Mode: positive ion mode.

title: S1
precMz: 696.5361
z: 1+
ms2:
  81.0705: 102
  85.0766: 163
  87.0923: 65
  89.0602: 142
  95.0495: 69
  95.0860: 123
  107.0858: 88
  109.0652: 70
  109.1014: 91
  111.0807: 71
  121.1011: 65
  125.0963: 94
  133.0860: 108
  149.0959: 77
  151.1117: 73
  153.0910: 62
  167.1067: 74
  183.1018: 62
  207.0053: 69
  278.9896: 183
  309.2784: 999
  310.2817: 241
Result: Low-mass fragments fit 111.0807 C7H11O+, 109.1014 C8H13+, 109.0652 C7H9O+, 107.0858 C8H11+, 95.0860 C7H11+, 95.0495 C6H7O+, 89.0602 C4H9O2+, 87.0923 C4H11N2+, 85.0766 C4H9N2+, 81.0705 C6H9+. No confident formula. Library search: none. Eluted at 352 s.

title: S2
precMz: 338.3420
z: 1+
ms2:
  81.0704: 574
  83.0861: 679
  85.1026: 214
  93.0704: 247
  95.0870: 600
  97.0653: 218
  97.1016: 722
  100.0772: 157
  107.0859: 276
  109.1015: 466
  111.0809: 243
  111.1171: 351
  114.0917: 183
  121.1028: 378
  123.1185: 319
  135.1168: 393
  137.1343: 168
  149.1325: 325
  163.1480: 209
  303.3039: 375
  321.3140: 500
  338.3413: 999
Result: Likely formula C22H43NO ([M+H]+, ion C22H44NO+). Class: Fatty Acyls. Eluted at 353 s.
Peak assignments: 81.0704: C6H9+; 83.0861: C6H11+; 93.0704: C7H9+; 97.0653: C6H9O+; 97.1016: C7H13+; 107.0859: C8H11+; 109.1015: C8H13+; 111.0809: C7H11O+; 111.1171: C8H15+; 114.0917: C6H12NO+; 135.1168: C10H15+; 149.1325: C11H17+; 163.1480: C12H19+; 303.3039: C22H39+ (H2O + NH3 lost); 321.3140: C22H41O+ (NH3 lost); 338.3413: C22H44NO+ (precursor)

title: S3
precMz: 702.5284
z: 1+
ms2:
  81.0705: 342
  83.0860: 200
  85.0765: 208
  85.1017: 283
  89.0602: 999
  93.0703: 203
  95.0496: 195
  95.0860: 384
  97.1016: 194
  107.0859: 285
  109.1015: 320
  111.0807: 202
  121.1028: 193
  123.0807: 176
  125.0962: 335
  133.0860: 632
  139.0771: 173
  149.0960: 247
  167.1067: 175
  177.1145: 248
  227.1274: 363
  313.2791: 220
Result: Low-mass fragments fit 111.0807 C7H11O+, 109.1015 C8H13+, 107.0859 C8H11+, 97.1016 C7H13+, 95.0860 C7H11+, 95.0496 C6H7O+, 93.0703 C7H9+, 89.0602 C4H9O2+, 85.1017 C6H13+, 85.0765 C4H9N2+, 83.0860 C6H11+, 81.0705 C6H9+. No confident formula. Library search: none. Eluted at 353 s.

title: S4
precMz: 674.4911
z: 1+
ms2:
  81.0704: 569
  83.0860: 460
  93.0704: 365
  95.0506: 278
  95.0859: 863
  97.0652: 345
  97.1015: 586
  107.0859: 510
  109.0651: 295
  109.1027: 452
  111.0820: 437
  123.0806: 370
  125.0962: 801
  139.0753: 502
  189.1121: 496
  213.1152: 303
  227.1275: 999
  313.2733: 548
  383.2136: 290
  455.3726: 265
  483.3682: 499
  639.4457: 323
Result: Low-mass fragments fit 109.0651 C7H9O+, 107.0859 C8H11+, 97.1015 C7H13+, 97.0652 C6H9O+, 95.0859 C7H11+, 93.0704 C7H9+, 83.0860 C6H11+, 81.0704 C6H9+. No confident formula. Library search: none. Eluted at 353 s.

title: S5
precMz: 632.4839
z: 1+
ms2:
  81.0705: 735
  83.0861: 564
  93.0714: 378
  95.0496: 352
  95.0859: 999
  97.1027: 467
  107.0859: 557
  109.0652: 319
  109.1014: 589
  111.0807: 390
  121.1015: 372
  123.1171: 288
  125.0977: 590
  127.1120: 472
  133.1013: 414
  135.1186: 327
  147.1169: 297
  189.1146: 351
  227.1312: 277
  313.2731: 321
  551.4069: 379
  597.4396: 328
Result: Low-mass fragments fit 147.1169 C11H15+, 127.1120 C8H15O+, 123.1171 C9H15+, 111.0807 C7H11O+, 109.1014 C8H13+, 109.0652 C7H9O+, 107.0859 C8H11+, 95.0859 C7H11+, 95.0496 C6H7O+, 83.0861 C6H11+, 81.0705 C6H9+. No confident formula. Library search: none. Eluted at 354 s.

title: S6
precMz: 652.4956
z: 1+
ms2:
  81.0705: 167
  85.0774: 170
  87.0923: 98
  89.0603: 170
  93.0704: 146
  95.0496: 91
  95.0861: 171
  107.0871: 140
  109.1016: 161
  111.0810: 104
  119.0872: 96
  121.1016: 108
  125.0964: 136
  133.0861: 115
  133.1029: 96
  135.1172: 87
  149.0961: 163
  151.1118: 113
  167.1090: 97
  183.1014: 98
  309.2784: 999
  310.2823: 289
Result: Ion formula probably C34H70NO10+. This ion alone may not settle the call. Eluted at 354 s.
Peak assignments: 81.0705: C6H9+; 93.0704: C7H9+; 95.0496: C6H7O+; 95.0861: C7H11+; 109.1016: C8H13+; 111.0810: C7H11O+; 135.1172: C10H15+; 151.1118: C10H15O+; 183.1014: C10H15O3+; 309.2784: C20H37O2+

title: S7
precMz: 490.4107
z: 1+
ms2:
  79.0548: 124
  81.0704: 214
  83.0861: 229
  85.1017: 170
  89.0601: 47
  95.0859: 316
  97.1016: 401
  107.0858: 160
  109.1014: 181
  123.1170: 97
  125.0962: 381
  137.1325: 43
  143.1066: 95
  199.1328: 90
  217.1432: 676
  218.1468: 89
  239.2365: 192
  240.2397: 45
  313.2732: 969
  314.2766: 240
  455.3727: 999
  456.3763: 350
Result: Ion formula probably C27H56NO6+. Eluted at 354 s.
Peak assignments: 79.0548: C6H7+; 81.0704: C6H9+; 83.0861: C6H11+; 85.1017: C6H13+; 95.0859: C7H11+; 97.1016: C7H13+; 107.0858: C8H11+; 109.1014: C8H13+; 123.1170: C9H15+; 137.1325: C10H17+; 143.1066: C8H15O2+; 199.1328: C11H19O3+; 217.1432: C11H21O4+; 239.2365: C16H31O+; 313.2732: C19H37O3+; 455.3727: C27H51O5+ (H2O + NH3 lost)

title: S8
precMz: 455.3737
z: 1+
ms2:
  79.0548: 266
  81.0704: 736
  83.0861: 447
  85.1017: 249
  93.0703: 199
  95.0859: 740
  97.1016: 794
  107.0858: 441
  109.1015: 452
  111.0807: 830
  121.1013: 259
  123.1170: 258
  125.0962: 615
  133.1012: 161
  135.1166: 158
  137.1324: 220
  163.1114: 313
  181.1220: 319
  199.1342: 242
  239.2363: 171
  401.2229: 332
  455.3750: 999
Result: Ion formula probably C27H51O5+. This ion alone may not settle the call. Eluted at 354 s.
Peak assignments: 79.0548: C6H7+; 81.0704: C6H9+; 83.0861: C6H11+; 85.1017: C6H13+; 93.0703: C7H9+; 95.0859: C7H11+; 97.1016: C7H13+; 107.0858: C8H11+; 109.1015: C8H13+; 111.0807: C7H11O+; 123.1170: C9H15+; 135.1166: C10H15+; 137.1324: C10H17+; 163.1114: C11H15O+; 181.1220: C11H17O2+; 239.2363: C16H31O+; 455.3750: C27H51O5+ (precursor)

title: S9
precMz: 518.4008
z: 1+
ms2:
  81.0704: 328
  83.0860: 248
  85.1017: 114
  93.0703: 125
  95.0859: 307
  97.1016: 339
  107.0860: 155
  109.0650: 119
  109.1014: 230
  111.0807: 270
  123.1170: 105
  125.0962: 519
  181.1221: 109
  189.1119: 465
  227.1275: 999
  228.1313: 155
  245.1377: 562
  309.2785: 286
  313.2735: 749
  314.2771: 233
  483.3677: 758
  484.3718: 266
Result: Ion formula probably C28H56NO7+. Eluted at 355 s.
Peak assignments: 81.0704: C6H9+; 83.0860: C6H11+; 85.1017: C6H13+; 93.0703: C7H9+; 95.0859: C7H11+; 97.1016: C7H13+; 107.0860: C8H11+; 109.0650: C7H9O+; 109.1014: C8H13+; 111.0807: C7H11O+; 123.1170: C9H15+; 181.1221: C11H17O2+; 189.1119: C9H17O4+; 227.1275: C12H19O4+; 245.1377: C12H21O5+; 309.2785: C20H37O2+; 313.2735: C19H37O3+; 483.3677: C28H51O6+ (H2O + NH3 lost)

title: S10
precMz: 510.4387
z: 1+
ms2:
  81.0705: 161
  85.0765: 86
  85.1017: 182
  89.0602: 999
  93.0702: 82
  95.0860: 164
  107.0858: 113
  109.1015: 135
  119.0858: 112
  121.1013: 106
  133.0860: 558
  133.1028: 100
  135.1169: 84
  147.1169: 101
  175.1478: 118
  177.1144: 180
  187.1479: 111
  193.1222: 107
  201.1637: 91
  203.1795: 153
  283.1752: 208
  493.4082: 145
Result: Likely formula C27H56O7 ([M+NH4]+, ion C27H60NO7+). This scan alone may not settle the call. Eluted at 355 s.
Peak assignments: 81.0705: C6H9+; 85.1017: C6H13+; 93.0702: C7H9+; 95.0860: C7H11+; 107.0858: C8H11+; 109.1015: C8H13+; 119.0858: C9H11+; 135.1169: C10H15+; 147.1169: C11H15+; 175.1478: C13H19+; 187.1479: C14H19+; 193.1222: C12H17O2+; 201.1637: C15H21+; 203.1795: C15H23+; 283.1752: C12H27O7+; 493.4082: C27H57O7+ (NH3 lost)
Chance of each structure for C27H56O7 [M+NH4]+: CCCCCCCCCCCCCCCOCCOCCOCCOCCOCCOCCO 41%; not listed 59%

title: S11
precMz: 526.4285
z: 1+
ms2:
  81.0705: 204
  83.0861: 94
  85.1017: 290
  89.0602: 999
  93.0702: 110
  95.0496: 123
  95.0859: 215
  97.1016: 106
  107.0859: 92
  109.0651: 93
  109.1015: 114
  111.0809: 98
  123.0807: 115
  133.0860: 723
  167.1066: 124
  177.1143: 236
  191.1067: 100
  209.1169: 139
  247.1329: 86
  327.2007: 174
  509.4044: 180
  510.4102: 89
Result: The ion is C27H60NO8+. Class: Organooxygen compounds. This scan alone may not settle the call. Eluted at 355 s.
Peak assignments: 81.0705: C6H9+; 83.0861: C6H11+; 85.1017: C6H13+; 93.0702: C7H9+; 95.0496: C6H7O+; 95.0859: C7H11+; 97.1016: C7H13+; 107.0859: C8H11+; 109.0651: C7H9O+; 109.1015: C8H13+; 111.0809: C7H11O+; 167.1066: C10H15O2+; 191.1067: C12H15O2+; 209.1169: C12H17O3+; 327.2007: C14H31O8+; 509.4044: C27H57O8+ (NH3 lost)

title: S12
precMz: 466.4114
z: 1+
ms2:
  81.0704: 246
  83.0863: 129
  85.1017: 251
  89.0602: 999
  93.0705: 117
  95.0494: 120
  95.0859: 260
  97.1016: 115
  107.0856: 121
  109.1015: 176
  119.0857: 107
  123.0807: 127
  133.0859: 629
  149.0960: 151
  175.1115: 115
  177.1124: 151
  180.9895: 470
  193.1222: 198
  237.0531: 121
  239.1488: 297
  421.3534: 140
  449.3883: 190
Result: Tentatively CCCCCCCCCCCCCCCOCCOCCOCCOCCOCCO or a related isomer (C25H52O6, [M+NH4]+). Class: Organooxygen compounds. This scan alone may not settle the call. Eluted at 356 s.
Peak assignments: 81.0704: C6H9+; 83.0863: C6H11+; 85.1017: C6H13+; 93.0705: C7H9+; 95.0494: C6H7O+; 95.0859: C7H11+; 97.1016: C7H13+; 107.0856: C8H11+; 109.1015: C8H13+; 119.0857: C9H11+; 175.1115: C12H15O+; 193.1222: C12H17O2+; 239.1488: C10H23O6+; 421.3534: C23H49O6+ (C2H7N lost)
Chance of each structure for C25H52O6 [M+NH4]+: CCCCCCCCCCCCCCCOCCOCCOCCOCCOCCO 28%; not listed 72%

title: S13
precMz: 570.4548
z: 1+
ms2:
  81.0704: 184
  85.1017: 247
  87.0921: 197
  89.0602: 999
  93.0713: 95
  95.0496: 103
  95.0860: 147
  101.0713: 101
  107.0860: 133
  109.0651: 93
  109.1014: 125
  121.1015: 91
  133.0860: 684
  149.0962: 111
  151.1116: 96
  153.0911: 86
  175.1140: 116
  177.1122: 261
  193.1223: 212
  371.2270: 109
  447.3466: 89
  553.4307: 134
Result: Ion formula probably C29H64NO9+. This scan alone may not settle the call. Eluted at 357 s.
Peak assignments: 81.0704: C6H9+; 85.1017: C6H13+; 89.0602: C4H9O2+; 95.0496: C6H7O+; 95.0860: C7H11+; 107.0860: C8H11+; 109.0651: C7H9O+; 109.1014: C8H13+; 151.1116: C10H15O+; 177.1122: C8H17O4+; 193.1223: C12H17O2+; 371.2270: C16H35O9+; 553.4307: C29H61O9+ (NH3 lost)

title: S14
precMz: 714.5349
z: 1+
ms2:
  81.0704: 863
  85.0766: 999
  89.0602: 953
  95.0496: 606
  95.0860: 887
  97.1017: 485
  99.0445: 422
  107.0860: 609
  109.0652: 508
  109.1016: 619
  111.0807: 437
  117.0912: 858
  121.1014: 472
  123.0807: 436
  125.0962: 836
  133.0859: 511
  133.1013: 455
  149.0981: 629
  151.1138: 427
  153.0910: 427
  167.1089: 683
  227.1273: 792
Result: Ion formula probably C36H76NO12+. This ion alone may not settle the call. Eluted at 357 s.
Peak assignments: 81.0704: C6H9+; 89.0602: C4H9O2+; 95.0496: C6H7O+; 95.0860: C7H11+; 97.1017: C7H13+; 99.0445: C5H7O2+; 107.0860: C8H11+; 109.0652: C7H9O+; 109.1016: C8H13+; 111.0807: C7H11O+; 117.0912: C6H13O2+; 227.1273: C12H19O4+

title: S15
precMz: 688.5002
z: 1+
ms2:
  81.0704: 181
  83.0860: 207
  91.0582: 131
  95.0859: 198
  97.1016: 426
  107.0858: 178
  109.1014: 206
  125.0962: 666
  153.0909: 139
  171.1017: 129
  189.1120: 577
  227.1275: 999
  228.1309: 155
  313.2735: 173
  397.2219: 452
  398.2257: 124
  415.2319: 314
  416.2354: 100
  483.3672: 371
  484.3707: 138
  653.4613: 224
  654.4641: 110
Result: Ion formula probably C37H70NO10+. Eluted at 357 s.
Peak assignments: 81.0704: C6H9+; 83.0860: C6H11+; 95.0859: C7H11+; 97.1016: C7H13+; 107.0858: C8H11+; 109.1014: C8H13+; 171.1017: C9H15O3+; 189.1120: C9H17O4+; 227.1275: C12H19O4+; 313.2735: C19H37O3+; 415.2319: C21H35O8+; 483.3672: C28H51O6+; 653.4613: C37H65O9+ (H2O + NH3 lost)

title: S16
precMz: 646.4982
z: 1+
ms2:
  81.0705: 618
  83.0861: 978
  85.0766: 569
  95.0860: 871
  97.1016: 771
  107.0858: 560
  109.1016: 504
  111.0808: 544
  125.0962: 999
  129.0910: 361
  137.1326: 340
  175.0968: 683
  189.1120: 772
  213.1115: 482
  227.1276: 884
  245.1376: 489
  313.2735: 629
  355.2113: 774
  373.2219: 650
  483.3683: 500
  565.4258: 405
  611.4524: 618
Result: Low-mass fragments fit 137.1326 C10H17+, 111.0808 C7H11O+, 109.1016 C8H13+, 107.0858 C8H11+, 97.1016 C7H13+, 95.0860 C7H11+, 85.0766 C4H9N2+, 83.0861 C6H11+, 81.0705 C6H9+. No confident formula. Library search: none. Eluted at 357 s.

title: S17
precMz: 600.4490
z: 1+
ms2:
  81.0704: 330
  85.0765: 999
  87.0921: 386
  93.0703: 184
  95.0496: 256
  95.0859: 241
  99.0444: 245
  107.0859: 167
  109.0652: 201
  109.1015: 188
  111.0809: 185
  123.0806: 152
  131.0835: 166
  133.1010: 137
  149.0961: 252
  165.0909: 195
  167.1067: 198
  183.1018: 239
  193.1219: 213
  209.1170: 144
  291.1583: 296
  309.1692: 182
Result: Likely formula C33H58O8 ([M+NH4]+, ion C33H62NO8+). Eluted at 357 s.
Peak assignments: 81.0704: C6H9+; 93.0703: C7H9+; 95.0496: C6H7O+; 95.0859: C7H11+; 99.0444: C5H7O2+; 107.0859: C8H11+; 109.0652: C7H9O+; 109.1015: C8H13+; 111.0809: C7H11O+; 165.0909: C10H13O2+; 167.1067: C10H15O2+; 183.1018: C10H15O3+; 193.1219: C12H17O2+; 209.1170: C12H17O3+; 291.1583: C17H23O4+; 309.1692: C17H25O5+

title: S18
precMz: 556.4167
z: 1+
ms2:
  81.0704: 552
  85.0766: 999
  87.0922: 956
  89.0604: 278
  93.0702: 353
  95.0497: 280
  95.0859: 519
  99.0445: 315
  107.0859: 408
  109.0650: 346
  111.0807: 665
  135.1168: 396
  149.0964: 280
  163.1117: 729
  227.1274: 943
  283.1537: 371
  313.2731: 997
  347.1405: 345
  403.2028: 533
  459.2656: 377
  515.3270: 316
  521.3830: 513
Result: Likely formula C31H54O7 ([M+NH4]+, ion C31H58NO7+). Class: Glycerolipids. This scan alone may not settle the call. Eluted at 358 s.
Peak assignments: 81.0704: C6H9+; 93.0702: C7H9+; 95.0497: C6H7O+; 95.0859: C7H11+; 99.0445: C5H7O2+; 107.0859: C8H11+; 109.0650: C7H9O+; 111.0807: C7H11O+; 135.1168: C10H15+; 163.1117: C11H15O+; 227.1274: C12H19O4+; 283.1537: C15H23O5+; 313.2731: C19H37O3+; 521.3830: C31H53O6+ (H2O + NH3 lost)

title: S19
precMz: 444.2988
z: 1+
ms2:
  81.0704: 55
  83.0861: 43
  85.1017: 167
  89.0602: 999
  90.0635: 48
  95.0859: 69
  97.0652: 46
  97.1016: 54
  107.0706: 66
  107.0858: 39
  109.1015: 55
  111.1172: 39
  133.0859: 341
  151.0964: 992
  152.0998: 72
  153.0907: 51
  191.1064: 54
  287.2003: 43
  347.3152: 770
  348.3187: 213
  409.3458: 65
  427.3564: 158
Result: [M+NH4]+ of C20H42O7S; probably 2-[2-(2-tetradecoxyethoxy)ethoxy]ethyl hydrogen sulfate, CCCCCCCCCCCCCCOCCOCCOCCOS(=O)(=O)O or a near isomer. Class: Organic sulfuric acids and derivatives. Eluted at 358 s.
Peak assignments: 81.0704: C6H9+; 83.0861: C6H11+; 85.1017: C6H13+; 89.0602: C4H9O2+; 95.0859: C7H11+; 97.0652: C6H9O+; 97.1016: C7H13+; 107.0706: C4H11O3+; 109.1015: C8H13+; 151.0964: C6H15O4+; 191.1064: C12H15O2+; 347.3152: C20H43O4+ (H3NO3S lost)
Chance of each structure for C20H42O7S [M+NH4]+: 2-[2-(2-tetradecoxyethoxy)ethoxy]ethyl hydrogen sulfate, CCCCCCCCCCCCCCOCCOCCOCCOS(=O)(=O)O 71%; not listed 29%

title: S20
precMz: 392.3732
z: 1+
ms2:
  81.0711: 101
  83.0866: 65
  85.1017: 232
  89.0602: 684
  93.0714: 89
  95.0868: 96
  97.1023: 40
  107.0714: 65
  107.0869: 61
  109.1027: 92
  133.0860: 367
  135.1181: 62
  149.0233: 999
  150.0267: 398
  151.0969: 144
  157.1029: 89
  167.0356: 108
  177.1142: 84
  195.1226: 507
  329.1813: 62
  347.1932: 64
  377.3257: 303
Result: Ion formula probably C22H50NO4+. Eluted at 358 s.

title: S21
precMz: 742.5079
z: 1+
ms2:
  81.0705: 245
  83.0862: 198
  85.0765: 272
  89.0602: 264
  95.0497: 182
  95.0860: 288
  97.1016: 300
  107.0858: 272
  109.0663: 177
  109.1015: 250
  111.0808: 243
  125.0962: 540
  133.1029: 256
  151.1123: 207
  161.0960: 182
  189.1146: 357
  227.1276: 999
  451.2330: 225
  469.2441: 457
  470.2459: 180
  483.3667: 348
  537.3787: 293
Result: Low-mass fragments fit 151.1123 C10H15O+, 111.0808 C7H11O+, 109.1015 C8H13+, 107.0858 C8H11+, 97.1016 C7H13+, 95.0860 C7H11+, 95.0497 C6H7O+, 89.0602 C4H9O2+, 85.0765 C4H9N2+, 83.0862 C6H11+, 81.0705 C6H9+. No confident formula. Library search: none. Eluted at 358 s.

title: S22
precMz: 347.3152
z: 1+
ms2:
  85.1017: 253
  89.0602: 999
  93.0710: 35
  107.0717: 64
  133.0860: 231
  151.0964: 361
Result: [M+H]+ of C20H42O4; probably 2-[2-(2-tetradecoxyethoxy)ethoxy]ethanol, CCCCCCCCCCCCCCOCCOCCOCCO or a near isomer. Class: Organooxygen compounds. Eluted at 359 s.
Peak assignments: 85.1017: C6H13+; 151.0964: C6H15O4+
Chance of each structure for C20H42O4 [M+H]+: 2-[2-(2-tetradecoxyethoxy)ethoxy]ethanol, CCCCCCCCCCCCCCOCCOCCOCCO 71%; not listed 29%

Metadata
Listed for the study as a whole: Homo sapiens, environmental samples
Mass spectrometer: Orbitrap (Q-Exactive)
Preparation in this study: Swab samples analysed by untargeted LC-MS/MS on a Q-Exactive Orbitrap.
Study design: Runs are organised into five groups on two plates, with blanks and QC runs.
This injection: material: swab
Accession: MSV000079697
